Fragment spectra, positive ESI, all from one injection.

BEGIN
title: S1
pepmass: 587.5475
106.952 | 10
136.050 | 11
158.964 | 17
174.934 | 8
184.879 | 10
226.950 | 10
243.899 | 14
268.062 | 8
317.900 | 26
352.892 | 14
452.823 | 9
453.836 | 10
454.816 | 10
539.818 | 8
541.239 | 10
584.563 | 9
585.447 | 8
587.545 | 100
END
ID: Composition C36H72N2NaO2+; not identified further. This ion alone may not settle the call. Elutes at 7.5 min.

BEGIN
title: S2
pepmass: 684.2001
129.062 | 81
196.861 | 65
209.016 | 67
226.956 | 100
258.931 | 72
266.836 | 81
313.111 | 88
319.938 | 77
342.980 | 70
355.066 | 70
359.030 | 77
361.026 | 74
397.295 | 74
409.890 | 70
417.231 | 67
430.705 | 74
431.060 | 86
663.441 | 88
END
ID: Likely siloxane background ion. A better scan would help confirm this. Elutes at 7.2 min.

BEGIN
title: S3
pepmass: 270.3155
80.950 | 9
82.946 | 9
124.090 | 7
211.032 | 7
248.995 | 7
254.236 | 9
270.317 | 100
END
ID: Ion formula probably C18H40N+. Elutes at 6.8 min.

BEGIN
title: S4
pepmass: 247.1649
80.949 | 5
124.019 | 8
124.088 | 100 [C6H10N3+]
125.091 | 34
129.941 | 6
135.966 | 7
148.085 | 11 [C8H10N3+]
165.117 | 6
165.960 | 6
189.113 | 9 [C10H13N4+]
206.147 | 11
207.149 | 8
212.880 | 4
235.893 | 5
END
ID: Ion formula probably C12H19N6+. A better scan would help confirm this. Elutes at 6.9 min.

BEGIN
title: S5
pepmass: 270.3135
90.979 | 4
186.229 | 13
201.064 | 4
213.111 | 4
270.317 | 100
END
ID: Ion formula probably C18H40N+. A better scan would help confirm this. Elutes at 7.4 min.

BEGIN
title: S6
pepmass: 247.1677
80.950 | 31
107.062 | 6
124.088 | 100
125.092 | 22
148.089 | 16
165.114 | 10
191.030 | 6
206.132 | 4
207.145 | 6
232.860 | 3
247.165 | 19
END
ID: Ion formula probably C12H19N6+. A better scan would help confirm this. Elutes at 7.3 min.

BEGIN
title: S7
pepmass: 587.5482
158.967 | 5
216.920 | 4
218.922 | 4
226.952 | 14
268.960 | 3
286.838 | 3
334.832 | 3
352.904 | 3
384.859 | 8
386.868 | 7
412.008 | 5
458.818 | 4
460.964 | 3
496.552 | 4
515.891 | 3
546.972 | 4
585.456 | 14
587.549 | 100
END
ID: Composition C36H72N2NaO2+; not identified further. This ion alone may not settle the call. Elutes at 7.4 min.

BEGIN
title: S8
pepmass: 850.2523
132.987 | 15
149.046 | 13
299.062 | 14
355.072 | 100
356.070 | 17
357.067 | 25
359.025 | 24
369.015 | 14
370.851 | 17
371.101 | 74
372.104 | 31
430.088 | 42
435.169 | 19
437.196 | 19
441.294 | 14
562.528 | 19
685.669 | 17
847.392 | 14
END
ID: Likely siloxane background ion. A better scan would help confirm this. Elutes at 6.8 min.

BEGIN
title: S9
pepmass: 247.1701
80.948 | 14
80.973 | 4
124.088 | 100
125.094 | 14
128.963 | 2
148.091 | 10
189.111 | 7
190.904 | 3
193.123 | 5 [C12H17O2+]
200.982 | 5
202.133 | 5
204.855 | 2
207.974 | 4
230.142 | 2
233.863 | 3
END
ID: Ion formula probably C16H23O2+. Elutes at 6.9 min.

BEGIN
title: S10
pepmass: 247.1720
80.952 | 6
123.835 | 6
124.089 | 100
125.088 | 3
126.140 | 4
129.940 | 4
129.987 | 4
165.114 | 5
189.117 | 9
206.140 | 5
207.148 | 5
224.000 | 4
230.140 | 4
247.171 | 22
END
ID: Possibly a dimer of the ion at 124.089. Tentative formulas, best first: C13H27O2S+ 0.29. Elutes at 7.1 min.

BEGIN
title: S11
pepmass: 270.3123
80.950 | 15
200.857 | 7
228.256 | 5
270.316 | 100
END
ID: Composition C18H40N+; not identified further. A better scan would help confirm this. Elutes at 6.9 min.

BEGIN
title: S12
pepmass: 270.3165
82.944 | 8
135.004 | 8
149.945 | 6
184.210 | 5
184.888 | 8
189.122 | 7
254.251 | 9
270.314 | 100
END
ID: Ion formula probably C18H40N+. A better scan would help confirm this. Elutes at 7.0 min.

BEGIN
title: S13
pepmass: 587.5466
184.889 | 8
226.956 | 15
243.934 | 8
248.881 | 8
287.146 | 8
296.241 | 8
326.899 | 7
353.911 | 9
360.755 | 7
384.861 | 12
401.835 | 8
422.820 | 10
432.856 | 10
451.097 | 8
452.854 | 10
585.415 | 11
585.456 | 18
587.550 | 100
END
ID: Composition C36H72N2NaO2+; not identified further. This ion alone may not settle the call. Elutes at 7.4 min.

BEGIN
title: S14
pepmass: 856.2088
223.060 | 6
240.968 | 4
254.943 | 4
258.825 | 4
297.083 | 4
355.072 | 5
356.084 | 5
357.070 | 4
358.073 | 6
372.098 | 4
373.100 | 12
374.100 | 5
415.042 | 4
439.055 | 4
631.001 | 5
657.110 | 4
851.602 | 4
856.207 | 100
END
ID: Ion formula probably C42H40NaO18+. What was isolated is the M+1 isotope of that ion. Elutes at 6.8 min.

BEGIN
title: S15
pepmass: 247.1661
80.951 | 3
124.028 | 3
124.087 | 100 [C6H10N3+]
124.115 | 3
125.090 | 14
148.086 | 3
149.084 | 3
165.121 | 6
178.855 | 2
188.039 | 4
189.117 | 2
190.162 | 2
247.163 | 11 [C12H19N6+ precursor]
END
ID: Ion formula probably C12H19N6+. A better scan would help confirm this. Elutes at 7.2 min.

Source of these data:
Organism: Homo sapiens
Acquired on: maXis
Study: DrugMetabolism
